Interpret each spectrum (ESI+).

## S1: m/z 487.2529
187.1482 100 C14H19+
171.1382 96 C10H19O2+
131.0857 77 C10H11+
145.1014 74 C11H13+
79.0544 40 C6H7+
93.0701 38 C7H9+
89.0599 38 C4H9O2+
117.0701 37 C9H9+
105.0696 37 C8H9+
81.0703 36 C6H9+
95.0855 31 C7H11+
133.1015 30
107.0856 30 C8H11+
91.0545 29 C7H7+
67.0546 28 C5H7+
119.0857 26 C9H11+
159.1170 26 C12H15+
133.0859 21
121.1013 20 C9H13+
87.0442 19 C4H7O2+
172.1419 19
147.1169 17 C11H15+
73.0286 15 C3H5O2+
83.0495 15 C5H7O+
95.0491 9 C6H7O+
97.0649 9 C6H9O+
81.0335 8 C5H5O+
232.1189 7
69.0704 6 C5H9+
447.3465 6
247.1674 5
118.0736 5
205.1611 5
99.0439 5 C5H7O2+
487.2529 5 C24H39O10+ precursor
81.0744 5
Call: Ion formula probably C24H39O10+. This ion alone may not settle the call. Confidence 0.67. Retention 298 s.

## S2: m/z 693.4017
81.0337 100 C5H5O+
79.0545 63 C6H7+
83.0493 55 C5H7O+
89.0598 49 C4H9O2+
95.0493 49 C6H7O+
91.0543 46 C7H7+
131.0858 41 C10H11+
105.0700 40 C8H9+
81.0701 37 C6H9+
93.0699 31 C7H9+
107.0492 27 C7H7O+
67.0546 26 C5H7+
97.0649 26 C6H9O+
95.0856 25 C7H11+
117.0700 24 C9H9+
133.0862 23
107.0857 20 C8H11+
133.1012 19
693.4083 18 C32H62NaO14+ precursor
119.0856 18 C9H11+
87.0442 18 C4H7O2+
129.0701 17 C10H9+
55.0548 17 C4H7+
133.0648 17 C9H9O+
121.0649 15 C8H9O+
157.1011 14 C12H13+
99.0444 13 C5H7O2+
73.0288 13 C3H5O2+
123.0804 13 C8H11O+
149.0965 13 C10H13O+
69.0703 13 C5H9+
121.1015 12 C9H13+
125.0603 12 C7H9O2+
71.0495 12 C4H7O+
135.0804 12 C9H11O+
177.0913 12 C11H13O2+
Call: Tentatively CCCCCCCCCC(=O)OCCOCCOCCOCCOCCOCCOCCOCCOCCOCCOCC(=O)O (C32H62O14, [M+Na]+). Confidence 0.55. Retention 299 s.
Ranked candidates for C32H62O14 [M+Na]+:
CCCCCCCCCC(=O)OCCOCCOCCOCCOCCOCCOCCOCCOCCOCCOCC(=O)O 0.55
other 0.45

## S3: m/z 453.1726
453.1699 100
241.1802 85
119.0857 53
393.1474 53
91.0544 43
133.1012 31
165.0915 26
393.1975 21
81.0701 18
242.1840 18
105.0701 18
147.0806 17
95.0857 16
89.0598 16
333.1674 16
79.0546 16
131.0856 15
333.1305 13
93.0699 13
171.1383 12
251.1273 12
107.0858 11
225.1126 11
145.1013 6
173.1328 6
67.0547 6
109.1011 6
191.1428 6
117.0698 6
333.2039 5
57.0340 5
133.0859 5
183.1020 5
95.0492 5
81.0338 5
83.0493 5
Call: By mass alone: 173.1328 C13H17+, 171.1383 C10H19O2+, 165.0915 C10H13O2+, 145.1013 C11H13+, 131.0856 C10H11+, 119.0857 C9H11+, 117.0698 C9H9+, 109.1011 C8H13+, 107.0858 C8H11+, 105.0701 C8H9+, 95.0857 C7H11+, 95.0492 C6H7O+, 93.0699 C7H9+, 91.0544 C7H7+, 89.0598 C4H9O2+, 83.0493 C5H7O+, 81.0701 C6H9+, 81.0338 C5H5O+, 79.0546 C6H7+, 67.0547 C5H7+, 57.0340 C3H5O+. Commonly read as 91.0544 (benzyl or tropylium), 89.0598 (polyethylene glycol unit), though other structures fit. Retention 299 s.

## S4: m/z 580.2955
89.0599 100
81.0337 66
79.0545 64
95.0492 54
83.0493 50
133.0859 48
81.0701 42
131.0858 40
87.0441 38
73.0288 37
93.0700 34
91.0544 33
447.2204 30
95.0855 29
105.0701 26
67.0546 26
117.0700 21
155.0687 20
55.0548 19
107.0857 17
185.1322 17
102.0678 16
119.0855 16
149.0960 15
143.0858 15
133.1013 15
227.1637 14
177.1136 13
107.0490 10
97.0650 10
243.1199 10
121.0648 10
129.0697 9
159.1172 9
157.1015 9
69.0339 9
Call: Ranked ion formulas (unconfirmed): C26H46NO13+ 0.90. If right, neutral C26H42O13, [M+NH4]+. If C26H46NO13+: assigned ions: 227.1637 C13H23O3+, 185.1322 C14H17+, 159.1172 C12H15+, 157.1015 C12H13+, 149.0960 C10H13O+, 143.0858 C11H11+, 131.0858 C10H11+, 129.0697 C10H9+, 121.0648 C8H9O+, 119.0855 C9H11+, 117.0700 C9H9+, 107.0857 C8H11+, 107.0490 C7H7O+, 105.0701 C8H9+, 97.0650 C6H9O+, 95.0855 C7H11+, 95.0492 C6H7O+, 93.0700 C7H9+, 91.0544 C7H7+, 89.0599 C4H9O2+, 87.0441 C4H7O2+, 83.0493 C5H7O+, 81.0701 C6H9+, 81.0337 C5H5O+, 79.0545 C6H7+, 73.0288 C3H5O2+, 69.0339 C4H5O+, 67.0546 C5H7+, 55.0548 C4H7+. Retention 299 s.

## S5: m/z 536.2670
89.0599 100 C4H9O2+
79.0544 45 C6H7+
133.0864 39
81.0338 37 C5H5O+
73.0287 36 C3H5O2+
81.0701 33 C6H9+
93.0700 32 C7H9+
67.0546 31 C5H7+
105.0700 27 C8H9+
87.0443 26 C4H7O2+
83.0493 24 C5H7O+
131.0857 23 C10H11+
95.0855 22 C7H11+
117.0702 22 C9H9+
91.0542 20 C7H7+
177.1119 20 C8H17O4+
95.0492 20 C6H7O+
55.0547 11 C4H7+
85.0651 11 C5H9O+
71.0497 10 C4H7O+
119.0858 10 C9H11+
102.0675 10
58.0417 8
403.1960 8 C19H31O9+
145.1014 8 C11H13+
107.0856 8 C8H11+
80.0545 8
157.1021 8 C12H13+
123.0805 8 C8H11O+
133.1012 7
121.0653 6 C8H9O+
99.0440 6 C5H7O2+
97.0651 6 C6H9O+
121.1012 6 C9H13+
159.1168 6 C12H15+
158.1051 6
Call: Ion formula probably C24H42NO12+. A better scan would help confirm this. Confidence 0.51. Retention 299 s.

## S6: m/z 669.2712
81.0337 100 C5H5O+
95.0493 87 C6H7O+
79.0545 83 C6H7+
169.1013 79 C13H13+
83.0494 68 C5H7O+
89.0599 65 C4H9O2+
227.1435 55 C16H19O+
91.0543 53 C7H7+
105.0700 52 C8H9+
81.0701 52 C6H9+
131.0857 51 C10H11+
93.0699 46 C7H9+
67.0546 44 C5H7+
117.0698 34 C9H9+
143.0860 33 C11H11+
129.0700 31 C10H9+
141.0700 30 C11H9+
119.0858 28 C9H11+
133.0862 28
669.2734 27 C30H46NaO15+ precursor
97.0649 25 C6H9O+
95.0857 24 C7H11+
107.0492 24 C7H7O+
145.1016 21 C11H13+
135.0808 21 C9H11O+
121.0652 21 C8H9O+
55.0548 21 C4H7+
107.0858 21 C8H11+
71.0496 20 C4H7O+
609.2533 20 C28H42NaO13+
157.1013 20 C12H13+
167.0856 19 C13H11+
147.0806 19 C10H11O+
185.1320 19 C14H17+
87.0443 19 C4H7O2+
133.1013 18
Call: Ion formula probably C30H46NaO15+. This ion alone may not settle the call. Confidence 0.75. Retention 300 s.

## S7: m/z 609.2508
89.0599 100 C4H9O2+
143.0857 98 C11H11+
81.0337 78 C5H5O+
609.2523 78 C28H42NaO13+ precursor
105.0700 70 C8H9+
79.0545 69 C6H7+
549.2312 69 C26H38NaO11+
83.0494 65 C5H7O+
227.1432 65 C16H19O+
91.0543 61 C7H7+
95.0493 58 C6H7O+
81.0701 56 C6H9+
131.0857 51 C10H11+
169.1011 47 C13H13+
489.2096 45 C24H34NaO9+
133.0861 44
93.0701 42 C7H9+
117.0700 42 C9H9+
129.0700 42 C10H9+
67.0547 34 C5H7+
119.0856 34 C9H11+
87.0442 34 C4H7O2+
73.0288 32 C3H5O2+
71.0495 31 C4H7O+
157.1015 28 C12H13+
95.0858 27 C7H11+
97.0651 27 C6H9O+
145.1012 26 C11H13+
287.1649 26 C18H23O3+
107.0858 25 C8H11+
171.1174 24 C13H15+
109.0646 23 C7H9O+
133.1012 23
447.3469 22
429.1884 22 C22H30NaO7+
183.1178 22 C14H15+
Call: Likely formula C28H42O13 ([M+Na]+, ion C28H42NaO13+). Confidence 0.80. Retention 300 s.

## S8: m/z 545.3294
545.3306 100 C26H50NaO10+ precursor
89.0599 36 C4H9O2+
133.0860 16
81.0337 12 C5H5O+
81.0702 11 C6H9+
79.0545 11 C6H7+
83.0494 11 C5H7O+
87.0443 10 C4H7O2+
185.1328 8 C14H17+
95.0493 8 C6H7O+
73.0288 7 C3H5O2+
91.0543 7 C7H7+
93.0700 7 C7H9+
131.0861 7 C10H11+
67.0546 7 C5H7+
129.0698 6 C10H9+
95.0856 6 C7H11+
105.0701 6 C8H9+
55.0548 6 C4H7+
143.0857 6 C11H11+
171.1385 5 C10H19O2+
117.0700 5 C9H9+
177.1120 5 C8H17O4+
157.1010 5 C12H13+
83.0858 3 C6H11+
99.0439 3 C5H7O2+
107.0858 3 C8H11+
107.0492 3 C7H7O+
245.1540 2 C16H21O2+
80.0546 2
119.0857 2 C9H11+
145.1013 2 C11H13+
103.0392 2 C4H7O3+
121.1015 2 C9H13+
133.1014 2
125.0596 2 C7H9O2+
Call: Likely formula C26H50O10 ([M+Na]+, ion C26H50NaO10+). This ion alone may not settle the call. Confidence 0.89. Retention 300 s.

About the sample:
Organism or sample type: Homo sapiens
Instrument: Q Exactive
Preparation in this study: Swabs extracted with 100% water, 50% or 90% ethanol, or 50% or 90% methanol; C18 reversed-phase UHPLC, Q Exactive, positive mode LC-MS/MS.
Sample metadata: method: C18 RP-UHPLC Q Exactive positive; material: feces; extract: 90% methanol; swab type: S1
Study: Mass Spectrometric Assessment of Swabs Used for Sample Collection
